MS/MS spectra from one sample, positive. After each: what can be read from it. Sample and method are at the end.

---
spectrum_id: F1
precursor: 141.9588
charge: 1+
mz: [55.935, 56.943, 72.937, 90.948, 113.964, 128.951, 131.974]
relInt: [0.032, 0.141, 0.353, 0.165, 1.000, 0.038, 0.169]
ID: Reads as inorganic or metal-containing ion. Confidence 0.80. RT = 26 s

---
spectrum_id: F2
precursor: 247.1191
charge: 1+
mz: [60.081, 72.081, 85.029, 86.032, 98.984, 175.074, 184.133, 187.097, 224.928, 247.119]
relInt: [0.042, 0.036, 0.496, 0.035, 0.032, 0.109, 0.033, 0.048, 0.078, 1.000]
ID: Ranked ion formulas (unconfirmed): C12H15N4O2+ 0.70. Assuming C12H15N4O2+: assigned ions: 85.029 C4H5O2+, 72.081 C4H10N+, 60.081 C3H10N+. RT = 28 s

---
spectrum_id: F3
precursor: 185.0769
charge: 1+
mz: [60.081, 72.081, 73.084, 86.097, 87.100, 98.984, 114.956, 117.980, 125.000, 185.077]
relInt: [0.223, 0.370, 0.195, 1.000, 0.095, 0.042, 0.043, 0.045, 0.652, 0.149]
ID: Ion formula C5H15NO4P+; adduct and structure open. The selected precursor is its M+1 isotope peak. Confidence 0.96. RT = 30 s

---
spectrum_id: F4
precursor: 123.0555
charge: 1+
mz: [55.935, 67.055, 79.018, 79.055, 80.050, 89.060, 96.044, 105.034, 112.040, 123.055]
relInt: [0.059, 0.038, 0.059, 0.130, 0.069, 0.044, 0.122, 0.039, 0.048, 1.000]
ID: Likely formula C6H6N2O ([M+H]+, ion C6H7N2O+). RT = 32 s

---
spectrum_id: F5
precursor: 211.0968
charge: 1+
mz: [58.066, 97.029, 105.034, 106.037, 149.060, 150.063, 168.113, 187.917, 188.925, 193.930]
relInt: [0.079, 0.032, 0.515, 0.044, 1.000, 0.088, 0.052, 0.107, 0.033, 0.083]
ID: Likely 2-(2-Hydroxyethoxy)ethyl benzoate, O=C(OCCOCCO)c1ccccc1 (C11H14O4, [M+H]+). Class: Benzene and substituted derivatives. This scan alone may not settle the call. Confidence 0.72. RT = 33 s.
Peak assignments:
- 105.034 = C7H5O+ benzoyl
- 149.060 = C9H9O2+
Ranked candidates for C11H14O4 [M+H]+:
- 0.72 2-(2-Hydroxyethoxy)ethyl benzoate, O=C(OCCOCCO)c1ccccc1
- 0.28 none of these

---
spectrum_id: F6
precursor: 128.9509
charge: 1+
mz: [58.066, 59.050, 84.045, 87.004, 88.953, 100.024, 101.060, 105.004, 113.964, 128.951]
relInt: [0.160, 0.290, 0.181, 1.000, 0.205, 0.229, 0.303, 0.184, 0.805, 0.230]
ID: No confident match or formula. RT = 35 s

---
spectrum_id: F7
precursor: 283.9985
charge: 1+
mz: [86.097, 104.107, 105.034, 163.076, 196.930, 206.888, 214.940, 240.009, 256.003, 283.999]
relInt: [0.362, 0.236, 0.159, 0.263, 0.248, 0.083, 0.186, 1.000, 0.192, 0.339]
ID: Mass differences fit CO to 256.003, CO2 to 240.009. RT = 39 s

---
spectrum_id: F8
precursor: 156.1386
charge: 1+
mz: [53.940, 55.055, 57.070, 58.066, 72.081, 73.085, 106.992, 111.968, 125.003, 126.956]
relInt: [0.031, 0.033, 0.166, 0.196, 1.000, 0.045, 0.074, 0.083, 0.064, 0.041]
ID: Likely formula C9H17NO ([M+H]+, ion C9H18NO+). Confidence 0.78. RT = 43 s.
Peak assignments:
- 57.070 = C4H9+
- 58.066 = C3H8N+
- 72.081 = C4H10N+

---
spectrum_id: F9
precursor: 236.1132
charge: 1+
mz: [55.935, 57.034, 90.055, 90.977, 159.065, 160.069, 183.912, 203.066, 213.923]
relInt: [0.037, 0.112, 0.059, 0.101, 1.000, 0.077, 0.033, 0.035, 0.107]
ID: [M+NH4]+ of C9H14O6; best candidate, uncertain: triacetin, CC(=O)OCC(COC(C)=O)OC(C)=O. Confidence 0.64. RT = 45 s.
Peak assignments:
- 57.034 = C3H5O+
- 159.065 = C7H11O4+
Ranked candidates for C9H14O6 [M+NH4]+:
- 0.64 triacetin, CC(=O)OCC(COC(C)=O)OC(C)=O
- 0.36 none of these

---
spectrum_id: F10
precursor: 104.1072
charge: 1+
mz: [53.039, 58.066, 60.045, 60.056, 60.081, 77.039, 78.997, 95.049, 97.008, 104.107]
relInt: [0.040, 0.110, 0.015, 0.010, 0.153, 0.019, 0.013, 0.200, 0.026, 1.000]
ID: [M]+ of C5H14NO; best candidate, uncertain: Choline, C[N+](C)(C)CCO. Class: Organonitrogen compounds. Confidence 0.70. RT = 45 s.
Peak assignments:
- 53.039 = C4H5+
- 58.066 = C3H8N+
- 60.045 = C2H6NO+
- 60.081 = C3H10N+
- 104.107 = precursor
Ranked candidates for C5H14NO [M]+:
- 0.70 Choline, C[N+](C)(C)CCO
- 0.30 none of these

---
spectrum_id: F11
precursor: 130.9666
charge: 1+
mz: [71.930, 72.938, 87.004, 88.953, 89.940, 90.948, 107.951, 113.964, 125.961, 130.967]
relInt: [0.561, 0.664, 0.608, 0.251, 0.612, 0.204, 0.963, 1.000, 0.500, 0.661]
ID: Likely iron adduct ion: FeC2H5NO2+. Confidence 0.97. RT = 46 s

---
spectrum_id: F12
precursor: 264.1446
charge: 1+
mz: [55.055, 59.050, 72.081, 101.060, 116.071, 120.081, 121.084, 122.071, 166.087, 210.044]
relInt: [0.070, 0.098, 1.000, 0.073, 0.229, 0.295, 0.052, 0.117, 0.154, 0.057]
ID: Best ion formula, uncertain: C11H22NO6+. Class: Carboxylic acids and derivatives. Confidence 0.53. RT = 46 s.
Peak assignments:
- 55.055 = C4H7+
- 59.050 = C3H7O+
- 72.081 = C4H10N+
- 101.060 = C5H9O2+
- 116.071 = C5H10NO2+
- 120.081 = C8H10N+
- 166.087 = C9H12NO2+

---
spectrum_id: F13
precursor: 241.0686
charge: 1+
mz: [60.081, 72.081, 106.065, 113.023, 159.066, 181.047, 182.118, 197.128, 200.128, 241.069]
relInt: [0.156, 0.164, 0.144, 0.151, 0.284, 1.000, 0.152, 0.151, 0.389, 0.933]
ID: Mass differences fit C2H4O2 to 181.047. Fragments with one fitting formula: 159.066 C7H11O4+, 113.023 C5H5O3+, 106.065 C7H8N+, 60.081 C3H10N+. RT = 47 s

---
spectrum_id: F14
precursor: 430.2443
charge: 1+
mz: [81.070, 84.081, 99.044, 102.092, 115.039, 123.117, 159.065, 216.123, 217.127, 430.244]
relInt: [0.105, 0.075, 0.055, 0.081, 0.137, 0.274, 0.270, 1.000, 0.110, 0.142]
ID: [M+H]+ of C21H35NO8; a weak lead is COC(=O)CCC(=O)OCCN1C(C)(C)CC(OC(=O)CCC(=O)OC)CC1(C)C or something close to it. Class: Carboxylic acids and derivatives. Confidence 0.53. RT = 47 s.
Peak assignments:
- 81.070 = C6H9+
- 84.081 = C5H10N+
- 99.044 = C5H7O2+
- 102.092 = C5H12NO+
- 115.039 = C5H7O3+
- 123.117 = C9H15+
- 159.065 = C7H11O4+
- 216.123 = C10H18NO4+
- 430.244 = precursor
Ranked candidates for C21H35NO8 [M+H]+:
- 0.46 COC(=O)CCC(=O)OCCN1C(C)(C)CC(OC(=O)CCC(=O)OC)CC1(C)C
- 0.54 none of these

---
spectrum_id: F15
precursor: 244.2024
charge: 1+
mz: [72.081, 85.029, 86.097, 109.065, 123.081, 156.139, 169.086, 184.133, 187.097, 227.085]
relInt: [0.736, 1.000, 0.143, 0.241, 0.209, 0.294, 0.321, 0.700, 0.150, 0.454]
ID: Likely formula C12H25N3O2 ([M+H]+, ion C12H26N3O2+). Class: Carboxylic acids and derivatives. This scan alone may not settle the call. Confidence 0.86. RT = 48 s.
Peak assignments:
- 72.081 = C4H10N+
- 85.029 = C4H5O2+
- 86.097 = C5H12N+
- 109.065 = C7H9O+
- 123.081 = C8H11O+
- 156.139 = C9H18NO+
- 184.133 = C10H18NO2+
Ranked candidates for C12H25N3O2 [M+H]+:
- 0.10 CC(=O)NC(CC(C)C)C(=O)NCCCCN (in silico)
- 0.05 CCC(C)C(NC(C)=O)C(=O)NCCCCN (in silico)
- 0.85 none of these

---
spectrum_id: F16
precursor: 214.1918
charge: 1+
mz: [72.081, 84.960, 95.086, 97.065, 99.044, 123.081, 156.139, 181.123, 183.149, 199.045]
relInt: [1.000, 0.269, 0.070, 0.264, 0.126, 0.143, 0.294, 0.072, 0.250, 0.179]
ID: Best ion formula, uncertain: C11H24N3O+. This ion alone may not settle the call. Confidence 0.81. RT = 48 s.
Peak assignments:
- 72.081 = C4H10N+
- 95.086 = C7H11+
- 97.065 = C6H9O+
- 156.139 = C9H18NO+
- 183.149 = C10H19N2O+

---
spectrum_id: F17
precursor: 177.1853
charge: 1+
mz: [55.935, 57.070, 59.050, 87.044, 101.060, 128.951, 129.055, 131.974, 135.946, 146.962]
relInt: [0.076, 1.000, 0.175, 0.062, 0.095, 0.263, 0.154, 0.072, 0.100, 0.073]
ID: Best ion formula, uncertain: C10H25O2+. Confidence 0.76. RT = 48 s.
Peak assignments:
- 57.070 = C4H9+
- 59.050 = C3H7O+
Ranked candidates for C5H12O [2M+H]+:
- 0.30 Methyl tert-butyl ether, COC(C)(C)C
- 0.06 1-Methoxy-2-methylpropane, COCC(C)C
- 0.64 none of these

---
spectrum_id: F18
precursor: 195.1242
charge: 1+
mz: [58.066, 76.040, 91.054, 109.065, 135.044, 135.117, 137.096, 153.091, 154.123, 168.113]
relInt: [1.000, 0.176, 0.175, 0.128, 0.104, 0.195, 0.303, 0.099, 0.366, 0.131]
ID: Mass differences fit HCN to 168.113. Fragments with one fitting formula: 168.113 C8H14N3O+, 154.123 C9H16NO+, 153.091 C9H13O2+, 137.096 C9H13O+, 135.117 C10H15+, 58.066 C3H8N+. RT = 48 s

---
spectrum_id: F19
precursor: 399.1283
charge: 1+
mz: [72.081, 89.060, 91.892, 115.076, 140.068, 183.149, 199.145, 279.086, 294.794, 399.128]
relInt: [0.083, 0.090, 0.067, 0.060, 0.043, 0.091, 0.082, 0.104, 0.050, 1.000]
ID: Likely Riboflavin, Cc1cc2nc3c(=O)[nH]c(=O)nc-3n(CC(O)C(O)C(O)CO)c2cc1C (C17H20N4O6, [M+Na]+). Class: Pteridines and derivatives. This ion alone may not settle the call. Confidence 0.87. RT = 48 s.
Peak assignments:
- 72.081 = C4H10N+
- 89.060 = C4H9O2+
- 115.076 = C6H11O2+
- 140.068 = C5H11NNaO2+
- 279.086 = C13H12N4NaO2+
- 399.128 = precursor

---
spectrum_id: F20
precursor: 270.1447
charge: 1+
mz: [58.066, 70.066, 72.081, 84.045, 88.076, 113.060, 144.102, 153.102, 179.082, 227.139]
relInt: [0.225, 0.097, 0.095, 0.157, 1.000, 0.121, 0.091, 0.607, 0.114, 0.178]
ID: Ranked ion formulas (unconfirmed): C12H20N3O4+ 0.16. Mass differences fit HNCO to 227.139, C3H9NO2 to 179.082. Fragments with one fitting formula: 153.102 C8H13N2O+, 144.102 C7H14NO2+, 113.060 C6H9O2+, 88.076 C4H10NO+, 84.045 C4H6NO+, 72.081 C4H10N+, 70.066 C4H8N+, 58.066 C3H8N+. Often a marker: 84.045 (glutamate or glutamine fragment); isomers are possible. RT = 48 s

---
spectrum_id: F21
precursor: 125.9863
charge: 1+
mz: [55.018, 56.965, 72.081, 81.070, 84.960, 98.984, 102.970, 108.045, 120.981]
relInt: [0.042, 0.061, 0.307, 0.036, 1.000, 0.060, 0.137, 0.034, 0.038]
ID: Likely calcium adduct ion: CaC3H4NO2+. Confidence 0.65. RT = 49 s

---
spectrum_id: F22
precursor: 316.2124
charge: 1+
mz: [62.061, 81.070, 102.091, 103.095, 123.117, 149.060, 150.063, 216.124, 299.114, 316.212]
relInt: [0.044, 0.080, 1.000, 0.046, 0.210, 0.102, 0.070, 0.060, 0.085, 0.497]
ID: Likely formula C16H29NO5 ([M+H]+, ion C16H30NO5+). Class: Fatty Acyls. Confidence 0.86. RT = 49 s.
Peak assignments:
- 62.061 = C2H8NO+
- 81.070 = C6H9+
- 102.091 = C5H12NO+
- 123.117 = C9H15+
- 149.060 = C9H9O2+
- 216.124 = C10H18NO4+
- 316.212 = precursor
Ranked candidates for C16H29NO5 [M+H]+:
- 0.11 COC(=O)CCC(=O)OCCN1C(C)(C)CC(O)CC1(C)C
- 0.06 COC(=O)CCC(=O)OC1CC(C)(C)N(CCO)C(C)(C)C1 (in silico)
- 0.83 none of these

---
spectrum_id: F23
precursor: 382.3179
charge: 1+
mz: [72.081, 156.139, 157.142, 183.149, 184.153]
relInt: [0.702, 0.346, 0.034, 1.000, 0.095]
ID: Fragments with one fitting formula: 156.139 C9H18NO+, 72.081 C4H10N+. RT = 49 s

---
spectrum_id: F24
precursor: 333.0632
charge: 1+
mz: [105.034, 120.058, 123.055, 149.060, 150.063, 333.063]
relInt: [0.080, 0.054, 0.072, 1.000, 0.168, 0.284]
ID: Likely Sulfadimethoxine, COc1cc(NS(=O)(=O)c2ccc(N)cc2)nc(OC)n1 (C12H14N4O4S, [M+Na]+). Class: Benzene and substituted derivatives. This ion alone may not settle the call. Confidence 0.74. RT = 51 s.
Peak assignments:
- 105.034 = C7H5O+
- 123.055 = C6H7N2O+
- 149.060 = C9H9O2+
- 333.063 = precursor

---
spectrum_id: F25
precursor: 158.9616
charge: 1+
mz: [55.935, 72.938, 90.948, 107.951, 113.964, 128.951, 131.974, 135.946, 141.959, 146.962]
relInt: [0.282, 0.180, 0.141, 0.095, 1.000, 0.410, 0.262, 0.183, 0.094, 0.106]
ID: Reads as inorganic or metal-containing ion. Confidence 0.80. RT = 52 s

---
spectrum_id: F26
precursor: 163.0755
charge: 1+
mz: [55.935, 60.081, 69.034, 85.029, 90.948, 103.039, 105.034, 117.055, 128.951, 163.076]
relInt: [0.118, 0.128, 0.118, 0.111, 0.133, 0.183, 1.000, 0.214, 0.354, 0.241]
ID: Ion formula C10H11O2+; adduct and structure open. May be an in-source fragment. RT = 52 s

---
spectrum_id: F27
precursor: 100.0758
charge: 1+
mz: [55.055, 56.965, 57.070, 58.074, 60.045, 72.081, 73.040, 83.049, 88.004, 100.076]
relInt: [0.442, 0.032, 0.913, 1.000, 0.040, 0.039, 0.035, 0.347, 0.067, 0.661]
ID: Ion formula C5H10NO+; adduct and structure open. Confidence 1.00. RT = 52 s.
Peak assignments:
- 55.055 = C4H7+
- 57.070 = C4H9+
- 83.049 = C5H7O+
- 100.076 = precursor

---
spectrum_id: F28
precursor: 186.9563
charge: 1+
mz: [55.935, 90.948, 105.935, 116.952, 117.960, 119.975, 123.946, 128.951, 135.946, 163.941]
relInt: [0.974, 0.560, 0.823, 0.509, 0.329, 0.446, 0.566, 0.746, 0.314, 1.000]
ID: Reads as inorganic or metal-containing ion. Confidence 0.80. RT = 54 s

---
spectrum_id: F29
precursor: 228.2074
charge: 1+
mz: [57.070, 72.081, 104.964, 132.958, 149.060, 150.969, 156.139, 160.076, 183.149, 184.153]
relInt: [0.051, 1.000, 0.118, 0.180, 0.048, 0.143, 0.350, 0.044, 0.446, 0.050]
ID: Best ion formula, uncertain: C12H26N3O+. The call may need more than this one scan. Confidence 0.77. RT = 54 s.
Peak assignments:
- 57.070 = C4H9+
- 72.081 = C4H10N+
- 156.139 = C9H18NO+
- 183.149 = C10H19N2O+

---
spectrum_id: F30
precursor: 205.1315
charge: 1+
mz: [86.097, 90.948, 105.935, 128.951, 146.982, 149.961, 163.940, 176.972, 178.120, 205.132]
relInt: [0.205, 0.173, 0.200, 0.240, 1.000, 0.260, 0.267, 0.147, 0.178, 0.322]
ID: Ion formula C10H18N2NaO+; adduct and structure open. This ion alone may not settle the call. Some main peaks are unassigned, so the spectrum may be mixed. RT = 55 s

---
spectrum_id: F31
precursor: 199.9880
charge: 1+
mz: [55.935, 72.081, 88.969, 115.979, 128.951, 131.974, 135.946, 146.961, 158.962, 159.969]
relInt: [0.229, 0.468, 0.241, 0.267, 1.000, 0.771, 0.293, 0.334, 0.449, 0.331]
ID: Reads as inorganic or metal-containing ion. Confidence 0.80. RT = 66 s

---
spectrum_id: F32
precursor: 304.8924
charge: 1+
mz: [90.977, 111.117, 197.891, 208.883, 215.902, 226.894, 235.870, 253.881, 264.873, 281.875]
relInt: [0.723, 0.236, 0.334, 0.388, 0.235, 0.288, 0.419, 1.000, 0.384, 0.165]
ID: Reads as inorganic or metal-containing ion. Confidence 0.80. RT = 67 s

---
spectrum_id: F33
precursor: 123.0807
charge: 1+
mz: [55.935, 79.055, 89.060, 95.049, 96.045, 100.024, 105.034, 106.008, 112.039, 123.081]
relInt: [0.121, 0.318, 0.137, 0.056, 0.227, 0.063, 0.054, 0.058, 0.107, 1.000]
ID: Likely formula C8H10O ([M+H]+, ion C8H11O+). RT = 68 s

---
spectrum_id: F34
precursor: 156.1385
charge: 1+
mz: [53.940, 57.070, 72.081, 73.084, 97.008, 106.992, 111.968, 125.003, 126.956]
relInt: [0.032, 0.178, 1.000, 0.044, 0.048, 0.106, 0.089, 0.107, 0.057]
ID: Likely formula C9H17NO ([M+H]+, ion C9H18NO+). Confidence 0.79. RT = 74 s.
Peak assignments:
- 57.070 = C4H9+
- 72.081 = C4H10N+

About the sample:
Organism: Mus musculus
Acquired on: Q Exactive
Method: C18 positive mode DDA Q Exactive
Study: Maternal Infant Mouse Antibiotics
MassIVE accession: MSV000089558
